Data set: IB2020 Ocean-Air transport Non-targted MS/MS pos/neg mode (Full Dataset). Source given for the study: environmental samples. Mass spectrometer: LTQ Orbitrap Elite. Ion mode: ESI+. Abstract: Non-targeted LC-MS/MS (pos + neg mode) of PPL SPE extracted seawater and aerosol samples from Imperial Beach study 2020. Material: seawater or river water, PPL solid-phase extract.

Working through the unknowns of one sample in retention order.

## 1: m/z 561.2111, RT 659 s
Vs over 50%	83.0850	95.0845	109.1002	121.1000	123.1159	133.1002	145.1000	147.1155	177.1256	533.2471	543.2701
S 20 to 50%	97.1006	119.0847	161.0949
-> Ranked ion formulas (unconfirmed): C20H37N2O16+ (score 0.33, explains 85%); C32H33O9+ (score 0.09, explains 85%). Small ions: 161.0949 C11H13O+, 147.1155 C11H15+, 145.1000 C11H13+, 133.1002 C10H13+, 123.1159 C9H15+, 121.1000 C9H13+, 119.0847 C9H11+, 109.1002 C8H13+, 97.1006 C7H13+, 95.0845 C7H11+, 83.0850 C6H11+.

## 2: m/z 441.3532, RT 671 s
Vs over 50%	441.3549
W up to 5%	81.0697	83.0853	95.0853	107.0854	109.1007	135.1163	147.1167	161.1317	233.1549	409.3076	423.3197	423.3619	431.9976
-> Ion C24H50NaO5+, likely [M+Na]+ of C24H50O5; structure open. Class: Organooxygen compounds. This ion alone may not settle the call. Confidence 0.91.
Peak formulas, by exact mass: 81.0697 C6H9+; 83.0853 C6H11+; 95.0853 C7H11+; 107.0854 C8H11+; 109.1007 C8H13+; 135.1163 C10H15+; 147.1167 C11H15+; 161.1317 C12H17+; 441.3549 precursor

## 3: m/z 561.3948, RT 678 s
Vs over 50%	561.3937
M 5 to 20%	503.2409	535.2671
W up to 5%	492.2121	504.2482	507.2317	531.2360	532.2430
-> Ion formula C28H58NaO9+; adduct and structure open. This ion alone may not settle the call.
